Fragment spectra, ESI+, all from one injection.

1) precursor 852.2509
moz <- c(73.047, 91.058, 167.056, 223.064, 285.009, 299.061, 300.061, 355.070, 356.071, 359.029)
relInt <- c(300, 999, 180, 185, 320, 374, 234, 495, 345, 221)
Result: Reads as siloxane background ion. (p = 0.95). tR 379 s.

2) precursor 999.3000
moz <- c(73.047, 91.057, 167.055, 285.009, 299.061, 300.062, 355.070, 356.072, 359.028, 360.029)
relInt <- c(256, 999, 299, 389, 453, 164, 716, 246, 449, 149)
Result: Reads as siloxane background ion. (p = 0.95). tR 395 s.

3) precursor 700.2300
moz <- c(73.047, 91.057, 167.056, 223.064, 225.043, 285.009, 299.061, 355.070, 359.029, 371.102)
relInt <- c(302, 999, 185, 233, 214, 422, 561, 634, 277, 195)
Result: Reads as siloxane background ion. (p = 0.95). tR 381 s.

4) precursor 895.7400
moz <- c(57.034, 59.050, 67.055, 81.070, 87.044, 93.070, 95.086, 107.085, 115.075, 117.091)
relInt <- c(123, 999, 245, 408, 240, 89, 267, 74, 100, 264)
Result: By mass alone: 107.085 C8H11+, 95.086 C7H11+, 93.070 C7H9+, 87.044 C4H7O2+, 81.070 C6H9+, 67.055 C5H7+, 59.050 C3H7O+, 57.034 C3H5O+. tR 409 s.

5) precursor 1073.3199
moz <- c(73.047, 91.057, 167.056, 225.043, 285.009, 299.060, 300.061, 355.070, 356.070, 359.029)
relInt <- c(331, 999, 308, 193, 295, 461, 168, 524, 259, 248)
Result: Reads as siloxane background ion. (p = 0.95). tR 398 s.

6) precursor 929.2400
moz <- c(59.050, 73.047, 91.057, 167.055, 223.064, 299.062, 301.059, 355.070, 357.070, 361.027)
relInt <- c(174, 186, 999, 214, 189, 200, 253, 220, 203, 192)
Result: By mass alone: 59.050 C3H7O+. tR 388 s.

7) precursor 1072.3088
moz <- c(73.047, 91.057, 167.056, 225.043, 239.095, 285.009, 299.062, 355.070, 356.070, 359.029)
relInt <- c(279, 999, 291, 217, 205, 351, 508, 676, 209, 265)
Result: Reads as siloxane background ion. (p = 0.95). tR 409 s.

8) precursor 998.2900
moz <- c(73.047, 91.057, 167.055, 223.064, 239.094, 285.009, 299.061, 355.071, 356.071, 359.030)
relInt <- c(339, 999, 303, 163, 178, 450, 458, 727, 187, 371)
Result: Reads as siloxane background ion. (p = 0.95). tR 405 s.

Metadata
Source: Homo sapiens
Acquired on: Q Exactive
Study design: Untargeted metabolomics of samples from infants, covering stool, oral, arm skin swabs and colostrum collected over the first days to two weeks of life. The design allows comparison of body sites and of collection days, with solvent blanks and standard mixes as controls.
Run type: standard
Extract: ethanol-water (9:1)
Method: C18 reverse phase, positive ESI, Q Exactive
